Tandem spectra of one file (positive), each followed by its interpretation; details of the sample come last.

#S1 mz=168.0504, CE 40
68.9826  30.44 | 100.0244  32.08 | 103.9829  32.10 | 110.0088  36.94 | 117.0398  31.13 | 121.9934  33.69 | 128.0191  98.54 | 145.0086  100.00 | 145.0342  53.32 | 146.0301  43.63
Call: Probably not a sample metabolite as such: magnesium adduct ion, MgC6H10NO3+. The spectrum may be mixed. RT = 7.8 min

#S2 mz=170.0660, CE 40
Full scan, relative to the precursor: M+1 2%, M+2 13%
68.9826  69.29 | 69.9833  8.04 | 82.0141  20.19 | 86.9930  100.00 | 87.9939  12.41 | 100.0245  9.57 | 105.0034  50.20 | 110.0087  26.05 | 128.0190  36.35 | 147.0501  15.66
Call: Probably not a sample metabolite as such: magnesium adduct ion, MgC6H12NO3+. RT = 7.8 min

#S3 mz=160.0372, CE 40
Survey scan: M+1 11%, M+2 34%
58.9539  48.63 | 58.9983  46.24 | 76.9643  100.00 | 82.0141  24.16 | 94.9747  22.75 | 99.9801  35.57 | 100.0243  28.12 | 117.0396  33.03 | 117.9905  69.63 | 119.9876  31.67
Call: Probably not a sample metabolite as such: magnesium adduct ion, MgC5H11NOCl+. RT = 7.8 min

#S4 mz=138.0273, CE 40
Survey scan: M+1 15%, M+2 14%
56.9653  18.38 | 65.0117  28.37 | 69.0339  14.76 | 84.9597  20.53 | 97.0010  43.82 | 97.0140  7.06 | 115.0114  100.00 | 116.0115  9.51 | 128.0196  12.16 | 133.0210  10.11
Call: Probably not a sample metabolite as such: magnesium adduct ion, MgC4H6N2O2+. RT = 7.8 min

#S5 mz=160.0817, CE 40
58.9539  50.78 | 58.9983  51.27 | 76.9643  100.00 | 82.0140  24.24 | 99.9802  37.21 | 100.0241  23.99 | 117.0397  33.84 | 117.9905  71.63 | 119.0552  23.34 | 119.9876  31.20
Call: Probably not a sample metabolite as such: magnesium adduct ion, MgC5H14NO3+. The spectrum may be mixed. RT = 7.8 min

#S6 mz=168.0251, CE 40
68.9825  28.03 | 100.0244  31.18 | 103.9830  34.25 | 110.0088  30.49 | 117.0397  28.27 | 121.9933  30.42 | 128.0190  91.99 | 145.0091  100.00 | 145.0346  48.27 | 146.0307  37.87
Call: Probably not a sample metabolite as such: magnesium adduct ion, MgC4H6N3O3+. The spectrum may be mixed. RT = 7.8 min

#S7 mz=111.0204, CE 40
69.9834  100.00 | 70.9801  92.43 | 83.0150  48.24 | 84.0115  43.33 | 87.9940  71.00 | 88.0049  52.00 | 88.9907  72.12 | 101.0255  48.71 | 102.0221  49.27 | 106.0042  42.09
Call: No confident formula. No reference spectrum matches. The spectrum may be mixed. RT = 7.8 min

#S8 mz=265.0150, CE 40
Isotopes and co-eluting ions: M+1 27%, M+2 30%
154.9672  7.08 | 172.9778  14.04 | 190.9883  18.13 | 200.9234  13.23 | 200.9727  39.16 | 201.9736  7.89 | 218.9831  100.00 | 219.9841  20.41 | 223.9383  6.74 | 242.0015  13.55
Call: Likely inorganic or metal-containing ion. RT = 7.8 min

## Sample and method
Organism: Homo sapiens
MS platform: Thermo Orbitrap Exploris 120
This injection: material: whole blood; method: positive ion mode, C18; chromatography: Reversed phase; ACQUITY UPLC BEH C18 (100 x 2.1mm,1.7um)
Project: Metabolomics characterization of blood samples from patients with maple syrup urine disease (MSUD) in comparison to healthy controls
